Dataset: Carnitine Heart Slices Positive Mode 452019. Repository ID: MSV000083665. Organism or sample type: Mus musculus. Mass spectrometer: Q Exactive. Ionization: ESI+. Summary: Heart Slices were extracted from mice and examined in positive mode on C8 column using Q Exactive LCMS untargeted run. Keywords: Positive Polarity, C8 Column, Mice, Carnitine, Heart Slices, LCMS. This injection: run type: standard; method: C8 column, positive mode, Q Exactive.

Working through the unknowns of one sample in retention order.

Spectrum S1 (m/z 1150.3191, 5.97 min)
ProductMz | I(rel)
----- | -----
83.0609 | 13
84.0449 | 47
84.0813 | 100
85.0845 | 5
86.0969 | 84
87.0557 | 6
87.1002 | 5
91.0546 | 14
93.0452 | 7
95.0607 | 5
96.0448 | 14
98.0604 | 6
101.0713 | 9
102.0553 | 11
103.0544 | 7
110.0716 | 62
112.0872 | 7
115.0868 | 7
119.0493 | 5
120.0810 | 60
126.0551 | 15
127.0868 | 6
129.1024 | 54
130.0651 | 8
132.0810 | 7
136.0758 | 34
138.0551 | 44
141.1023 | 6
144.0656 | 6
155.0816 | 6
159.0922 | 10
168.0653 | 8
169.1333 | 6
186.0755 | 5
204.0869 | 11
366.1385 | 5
By mass alone: 169.1333 C9H17N2O+, 168.0653 C8H10NO3+, 159.0922 C10H11N2+, 155.0816 C7H11N2O2+, 144.0656 C6H10NO3+, 141.1023 C7H13N2O+, 138.0551 C7H8NO2+, 136.0758 C8H10NO+, 132.0810 C9H10N+, 130.0651 C9H8N+, 129.1024 C6H13N2O+, 127.0868 C6H11N2O+, 126.0551 C6H8NO2+, 120.0810 C8H10N+, 115.0868 C5H11N2O+, 112.0872 C5H10N3+, 110.0716 C5H8N3+, 103.0544 C8H7+, 102.0553 C4H8NO2+, 101.0713 C4H9N2O+, 98.0604 C5H8NO+, 96.0448 C5H6NO+, 95.0607 C5H7N2+, 93.0452 C5H5N2+, 91.0546 C7H7+, 87.0557 C3H7N2O+, 86.0969 C5H12N+, 84.0813 C5H10N+, 84.0449 C4H6NO+, 83.0609 C4H7N2+.

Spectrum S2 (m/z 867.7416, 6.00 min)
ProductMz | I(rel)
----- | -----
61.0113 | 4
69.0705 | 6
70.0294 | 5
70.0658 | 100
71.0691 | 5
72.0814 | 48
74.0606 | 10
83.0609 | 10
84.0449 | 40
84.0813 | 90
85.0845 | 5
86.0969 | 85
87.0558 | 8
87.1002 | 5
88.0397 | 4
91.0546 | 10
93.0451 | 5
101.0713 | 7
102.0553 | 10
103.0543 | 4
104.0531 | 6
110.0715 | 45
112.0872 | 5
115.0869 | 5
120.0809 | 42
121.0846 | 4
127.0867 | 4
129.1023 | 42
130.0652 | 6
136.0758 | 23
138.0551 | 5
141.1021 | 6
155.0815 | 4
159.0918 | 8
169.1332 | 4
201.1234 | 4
By mass alone: 159.0918 C10H11N2+, 141.1021 C7H13N2O+, 136.0758 C8H10NO+, 130.0652 C9H8N+, 129.1023 C6H13N2O+, 120.0809 C8H10N+, 112.0872 C5H10N3+, 110.0715 C5H8N3+, 102.0553 C4H8NO2+, 101.0713 C4H9N2O+, 93.0451 C5H5N2+, 91.0546 C7H7+, 87.0558 C3H7N2O+, 86.0969 C5H12N+, 84.0813 C5H10N+, 84.0449 C4H6NO+, 83.0609 C4H7N2+.

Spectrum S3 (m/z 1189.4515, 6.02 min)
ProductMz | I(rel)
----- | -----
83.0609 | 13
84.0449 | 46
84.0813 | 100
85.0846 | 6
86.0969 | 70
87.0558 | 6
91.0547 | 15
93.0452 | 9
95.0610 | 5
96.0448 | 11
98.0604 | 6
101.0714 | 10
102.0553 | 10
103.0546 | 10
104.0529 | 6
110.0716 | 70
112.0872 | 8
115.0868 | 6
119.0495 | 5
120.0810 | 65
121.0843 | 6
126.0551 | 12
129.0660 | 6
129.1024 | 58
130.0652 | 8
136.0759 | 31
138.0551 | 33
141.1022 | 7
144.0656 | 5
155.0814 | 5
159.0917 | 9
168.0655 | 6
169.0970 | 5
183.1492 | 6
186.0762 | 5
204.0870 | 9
By mass alone: 169.0970 C8H13N2O2+, 168.0655 C8H10NO3+, 159.0917 C10H11N2+, 155.0814 C7H11N2O2+, 141.1022 C7H13N2O+, 138.0551 C7H8NO2+, 136.0759 C8H10NO+, 130.0652 C9H8N+, 129.1024 C6H13N2O+, 129.0660 C5H9N2O2+, 126.0551 C6H8NO2+, 120.0810 C8H10N+, 115.0868 C5H11N2O+, 112.0872 C5H10N3+, 110.0716 C5H8N3+, 103.0546 C8H7+, 102.0553 C4H8NO2+, 101.0714 C4H9N2O+, 98.0604 C5H8NO+, 96.0448 C5H6NO+, 93.0452 C5H5N2+, 91.0547 C7H7+, 87.0558 C3H7N2O+, 86.0969 C5H12N+, 84.0813 C5H10N+, 84.0449 C4H6NO+, 83.0609 C4H7N2+.
